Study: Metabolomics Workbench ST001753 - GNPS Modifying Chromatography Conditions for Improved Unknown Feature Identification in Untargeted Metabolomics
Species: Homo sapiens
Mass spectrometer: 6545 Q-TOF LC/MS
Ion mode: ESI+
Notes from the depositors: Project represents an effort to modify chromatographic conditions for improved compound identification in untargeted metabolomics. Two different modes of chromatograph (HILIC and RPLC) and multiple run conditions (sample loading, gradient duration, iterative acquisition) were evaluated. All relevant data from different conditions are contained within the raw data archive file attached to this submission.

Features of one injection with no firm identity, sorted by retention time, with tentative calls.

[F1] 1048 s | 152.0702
strong (>30%): 107.0733 110.0608 [C6H8NO+ (C2H2O lost)] 152.0699 [precursor]
medium (5-30%): 43.0188 [C2H3O+ (C6H7NO lost)] 65.0379 [C5H5+ (C3H5NO2 lost)] 92.0503 [C6H6N+ (C2H4O2 lost)] 93.0330 [C6H5O+ (C2H5NO lost)] 106.0632 134.0926
weak (<5%): 109.0080
Interpretation: [M+H]+ of C8H9NO2; probably Acetaminophen, CC(=O)Nc1ccc(O)cc1 or a near isomer. Estimated probability 0.72.
Candidates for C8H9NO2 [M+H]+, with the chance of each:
- Acetaminophen, CC(=O)Nc1ccc(O)cc1 45%
- none of these 55%

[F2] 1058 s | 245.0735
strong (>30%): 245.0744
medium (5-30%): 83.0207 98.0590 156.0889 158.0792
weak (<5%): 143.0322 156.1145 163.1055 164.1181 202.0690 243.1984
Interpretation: Formula candidates: C7H14N2NaO6+ (82% of fragment height). Precursor loses HNCO to 202.0690, C6H10O5 to 83.0207.

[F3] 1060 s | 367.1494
strong (>30%): 188.0685 202.0850 [C12H12NO2+ (C5H11NO5 lost)] 229.0950 332.1113 [C17H18NO6+ (H2O + NH3 lost)]
medium (5-30%): 85.0284 [C4H5O2+] 116.0707 [C5H10NO2+] 130.0647 [C9H8N+] 144.0783 145.0866 [C7H13O3+] 146.0598 [C9H8NO+] 156.0778 168.0775 187.1460 202.0671 218.0627 258.1133 [C15H16NO3+ (C2H7NO4 lost)] 276.1208 286.1058 [C16H16NO4+ (CH7NO3 lost)] 303.1326 [C16H19N2O4+ (CH2O2 + H2O lost)] 331.1259 [C17H19N2O5+ (2 H2O lost)] 333.1132 349.1365 [C17H21N2O6+ (H2O lost)]
Interpretation: [M+H]+ of C17H22N2O7; probably 1-beta-D-Glucopyranosyl-L-tryptophan, NC(Cc1cn(C2OC(CO)C(O)C(O)C2O)c2ccccc12)C(=O)O or a near isomer. A better scan would help confirm this. Estimated probability 0.80.
Candidates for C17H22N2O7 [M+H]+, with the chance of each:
- Tryptophan 2-C-mannoside, NC(Cc1c(C2OC(CO)C(O)C(O)C2O)[nH]c2ccccc12)C(=O)O 30%
- 1-beta-D-Glucopyranosyl-L-tryptophan, NC(Cc1cn(C2OC(CO)C(O)C(O)C2O)c2ccccc12)C(=O)O 20%
- O=C(O)C1Cc2c([nH]c3ccccc23)C(C(O)C(O)C(O)C(O)CO)N1 3%
- none of these 47%

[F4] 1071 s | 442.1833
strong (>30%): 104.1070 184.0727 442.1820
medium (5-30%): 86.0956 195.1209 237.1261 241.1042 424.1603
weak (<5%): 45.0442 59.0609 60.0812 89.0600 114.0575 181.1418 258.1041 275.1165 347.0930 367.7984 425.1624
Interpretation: Fragments with one fitting formula: 104.1070 C5H14NO+, 86.0956 C5H12N+. Commonly read as 104.1070 (choline), though other structures fit.

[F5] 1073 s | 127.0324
strong (>30%): 41.0388 [C3H5+ (C2H2N2S lost)] 42.0340 [C2H4N+ (C3H3NS lost)] 43.0298 68.0514 69.0570 82.9953 [C4H3S+ (CH4N2 lost)] 93.0451 [C5H5N2+ (H2S lost)] 127.0321 [precursor]
medium (5-30%): 54.0325 [C3H4N+ (C2H3NS lost)] 56.0487 [C3H6N+ (C2HNS lost)] 67.0418 71.0251 81.0449 [C4H5N2+ (CH2S lost)] 82.0502 83.0611 [C4H7N2+ (CS lost)] 94.0508 95.0615 [C5H7N2+ (S lost)] 100.0213 [C4H6NS+ (HCN lost)] 112.1015
Interpretation: [M+H]+ of C5H6N2S; a weak lead is 4-ethenyl-1,3-dihydroimidazole-2-thione, C=Cc1c[nH]c(=S)[nH]1 or something close to it. Estimated probability 0.51.
Candidates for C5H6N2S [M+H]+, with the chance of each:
- 4-ethenyl-1,3-dihydroimidazole-2-thione, C=Cc1c[nH]c(=S)[nH]1 47%
- none of these 53%

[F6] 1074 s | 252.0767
strong (>30%): 165.0090 [C5H6N2NaOS+ (C4H9NO lost)] 178.0403 [C6H9N3NaS+ (C3H6O2 lost)]
medium (5-30%): 104.1060 [C5H14NO+ (C4HN2NaOS lost)] 115.0381 149.0138 [C5H6N2NaS+ (C4H9NO2 lost)] 179.0426 193.0040 [C6H6N2NaO2S+ (C3H9N lost)] 193.0608 208.0880 [C8H15N3NaS+ (CO2 lost)] 219.0417
weak (<5%): 165.0484 170.0701
Interpretation: Tentatively Ergothioneine, C[N+](C)(C)C(Cc1cnc([S-])[nH]1)C(=O)O (C9H15N3O2S, [M+Na]+). Likely class: Carboxylic acids and derivatives. Estimated probability 0.50.
Candidates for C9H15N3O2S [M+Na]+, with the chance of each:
- Ergothioneine, C[N+](C)(C)C(Cc1cnc([S-])[nH]1)C(=O)O 50%
- none of these 50%

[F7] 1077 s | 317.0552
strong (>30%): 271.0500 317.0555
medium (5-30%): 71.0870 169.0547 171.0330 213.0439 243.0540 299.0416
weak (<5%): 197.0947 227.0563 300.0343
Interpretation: Formula candidates: C10H13N4O6S+ (78% of fragment height); C9H19O8P2+ (78% of fragment height). If right, neutral C10H12N4O6S, [M+H]+. If C10H13N4O6S+: assigned ions: 299.0416 C10H11N4O5S+, 271.0500 C9H11N4O4S+, 243.0540 C8H11N4O3S+, 169.0547 C6H9N4S+. Precursor loses CH2O2 to 271.0500, C2H2O3 to 243.0540.

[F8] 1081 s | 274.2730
strong (>30%): 228.0788 274.2738 [precursor]
medium (5-30%): 43.0554 [C3H7+] 54.0343 58.0660 59.0730 60.0551 60.0803 70.0648 82.0287 88.0751 102.0911 106.0868 110.0234 125.0155 169.0054 256.2621 [C16H34NO+ (H2O lost)]
weak (<5%): 45.0339 [C2H5O+] 123.0774 151.1025 209.1261 230.0843
Interpretation: Ion formula C16H36NO2+; adduct and structure open. Estimated probability 0.97.
